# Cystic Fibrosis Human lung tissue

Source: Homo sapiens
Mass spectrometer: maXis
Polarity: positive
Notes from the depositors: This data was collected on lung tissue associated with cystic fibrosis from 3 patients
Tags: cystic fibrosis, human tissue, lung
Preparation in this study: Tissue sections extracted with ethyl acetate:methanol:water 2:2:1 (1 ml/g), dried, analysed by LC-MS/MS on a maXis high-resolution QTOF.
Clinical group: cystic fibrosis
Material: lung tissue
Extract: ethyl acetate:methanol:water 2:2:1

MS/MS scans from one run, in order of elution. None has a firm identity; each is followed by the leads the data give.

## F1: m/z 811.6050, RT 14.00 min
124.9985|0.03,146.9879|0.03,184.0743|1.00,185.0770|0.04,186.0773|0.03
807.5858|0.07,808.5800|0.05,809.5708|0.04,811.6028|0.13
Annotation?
Likely the lipid PC 38:4 (C46H84NO8P, [M+H]+). What was isolated is the M+1 isotope of that ion.

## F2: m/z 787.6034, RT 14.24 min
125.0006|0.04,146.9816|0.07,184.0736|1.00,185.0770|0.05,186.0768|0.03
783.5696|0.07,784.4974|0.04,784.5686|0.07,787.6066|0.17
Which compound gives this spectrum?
Best ion formula, uncertain: C44H85NO8P+. Class: Glycerophospholipids. What was isolated is the M+1 isotope of that ion.

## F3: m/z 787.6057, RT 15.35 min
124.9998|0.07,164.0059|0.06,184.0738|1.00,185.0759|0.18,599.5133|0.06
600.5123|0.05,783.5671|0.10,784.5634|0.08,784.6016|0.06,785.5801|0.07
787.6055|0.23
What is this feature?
Best ion formula, uncertain: C44H85NO8P+. Class: Glycerophospholipids. What was isolated is the M+1 isotope of that ion.

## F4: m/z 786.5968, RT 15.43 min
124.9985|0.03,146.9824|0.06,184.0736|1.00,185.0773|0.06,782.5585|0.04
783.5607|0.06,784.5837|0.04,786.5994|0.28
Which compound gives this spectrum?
Composition C44H85NO8P+; not identified further. Class: Glycerophospholipids. A better scan would help confirm this.

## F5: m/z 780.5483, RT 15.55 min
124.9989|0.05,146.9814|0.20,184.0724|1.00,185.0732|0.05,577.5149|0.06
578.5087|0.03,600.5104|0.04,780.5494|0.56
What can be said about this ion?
Best ion formula, uncertain: C42H80NNaO8P+. Class: Glycerophospholipids.
Fragment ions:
- 780.5494 C42H80NNaO8P+ precursor
- 146.9814 C2H5NaO4P+

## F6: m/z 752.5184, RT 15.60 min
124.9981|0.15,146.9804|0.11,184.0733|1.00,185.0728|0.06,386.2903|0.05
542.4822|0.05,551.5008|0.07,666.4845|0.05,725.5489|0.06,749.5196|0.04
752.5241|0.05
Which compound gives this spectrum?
Best ion formula, uncertain: C42H75NO8P+. A better scan would help confirm this.
Fragment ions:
- 752.5241 C42H75NO8P+ precursor
- 666.4845 C38H69NO6P+ (C4H6O2 lost)
- 386.2903 C21H40NO5+

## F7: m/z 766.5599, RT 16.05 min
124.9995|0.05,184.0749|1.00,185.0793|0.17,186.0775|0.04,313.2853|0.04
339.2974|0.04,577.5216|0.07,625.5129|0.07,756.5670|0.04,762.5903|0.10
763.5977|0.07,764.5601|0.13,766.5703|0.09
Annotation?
C40H81NO10P+; most likely C40H80NO10P as [M+H]+. No structure assigned. Class: Glycerophospholipids. A better scan would help confirm this.
Fragment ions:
- 625.5129 C34H74O7P+
- 577.5216 C37H69O4+

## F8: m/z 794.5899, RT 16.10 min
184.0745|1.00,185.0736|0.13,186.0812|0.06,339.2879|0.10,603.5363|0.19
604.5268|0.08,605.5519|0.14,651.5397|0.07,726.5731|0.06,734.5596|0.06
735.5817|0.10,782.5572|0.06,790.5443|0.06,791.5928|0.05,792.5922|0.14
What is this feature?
Best ion formula, uncertain: C42H85NO10P+. Class: Glycerophospholipids.
Fragment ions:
- 605.5519 C39H73O4+
- 603.5363 C39H71O4+
- 339.2879 C21H39O3+

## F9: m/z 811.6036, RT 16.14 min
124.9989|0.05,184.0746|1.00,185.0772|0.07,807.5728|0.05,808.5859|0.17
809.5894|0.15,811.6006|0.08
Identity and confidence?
Likely the lipid PC 38:4 (C46H84NO8P, [M+H]+). What was isolated is the M+1 isotope of that ion.

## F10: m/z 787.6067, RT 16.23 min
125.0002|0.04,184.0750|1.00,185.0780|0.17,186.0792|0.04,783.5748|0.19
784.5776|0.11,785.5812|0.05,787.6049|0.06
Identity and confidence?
Best ion formula, uncertain: C44H85NO8P+. What was isolated is the M+1 isotope of that ion.

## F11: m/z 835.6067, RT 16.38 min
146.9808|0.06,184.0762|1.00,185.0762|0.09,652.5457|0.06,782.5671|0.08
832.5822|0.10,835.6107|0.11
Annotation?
Likely the lipid PC 40:6 (C48H84NO8P, [M+H]+). What was isolated is the M+1 isotope of that ion.

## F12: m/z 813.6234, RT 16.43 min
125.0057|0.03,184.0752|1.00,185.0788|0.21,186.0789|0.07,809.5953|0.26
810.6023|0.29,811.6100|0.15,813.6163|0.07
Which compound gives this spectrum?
Likely the lipid PC 38:3 (C46H86NO8P, [M+H]+). What was isolated is the M+1 isotope of that ion.

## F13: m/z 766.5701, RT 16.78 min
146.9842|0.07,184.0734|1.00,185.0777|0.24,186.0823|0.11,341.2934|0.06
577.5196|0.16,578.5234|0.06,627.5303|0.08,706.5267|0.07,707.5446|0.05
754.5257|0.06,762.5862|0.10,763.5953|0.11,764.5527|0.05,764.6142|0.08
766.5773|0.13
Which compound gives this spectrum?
Best ion formula, uncertain: C44H81NO7P+. A better scan would help confirm this.
Fragment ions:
- 766.5773 C44H81NO7P+ precursor
- 707.5446 C42H76O6P+ (C2H5NO lost)
- 577.5196 C37H69O4+
- 146.9842 C4H4O4P+

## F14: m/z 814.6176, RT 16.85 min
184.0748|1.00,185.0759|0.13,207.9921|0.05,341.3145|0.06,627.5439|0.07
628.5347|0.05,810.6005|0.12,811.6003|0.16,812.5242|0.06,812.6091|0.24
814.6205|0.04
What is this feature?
Best ion formula, uncertain: C45H86N2O8P+.

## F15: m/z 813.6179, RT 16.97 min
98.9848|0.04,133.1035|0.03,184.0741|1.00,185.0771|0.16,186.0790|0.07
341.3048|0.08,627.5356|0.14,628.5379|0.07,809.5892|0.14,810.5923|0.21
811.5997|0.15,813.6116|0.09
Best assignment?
Best ion formula, uncertain: C45H86N2O8P+. A better scan would help confirm this.

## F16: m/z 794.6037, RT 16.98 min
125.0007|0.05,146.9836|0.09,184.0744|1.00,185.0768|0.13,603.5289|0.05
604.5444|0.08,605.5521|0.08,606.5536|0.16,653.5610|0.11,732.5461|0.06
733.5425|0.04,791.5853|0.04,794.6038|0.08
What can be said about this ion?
Likely the lipid PC O-38:5 (C46H84NO7P, [M+H]+).
Fragment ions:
- 794.6038 C46H85NO7P+ precursor
- 653.5610 C40H78O4P+
- 606.5536 C35H77NO4P+
- 605.5521 C39H73O4+
- 604.5444 C35H75NO4P+
- 146.9836 C4H4O4P+

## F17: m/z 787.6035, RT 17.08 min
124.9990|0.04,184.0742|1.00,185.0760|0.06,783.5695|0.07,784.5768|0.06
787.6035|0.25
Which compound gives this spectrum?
Best ion formula, uncertain: C44H85NO8P+. What was isolated is the M+1 isotope of that ion.

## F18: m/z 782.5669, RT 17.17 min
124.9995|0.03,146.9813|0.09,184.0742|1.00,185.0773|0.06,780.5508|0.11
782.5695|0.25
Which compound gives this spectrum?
Best ion formula, uncertain: C44H81NO8P+. Class: Glycerophospholipids.
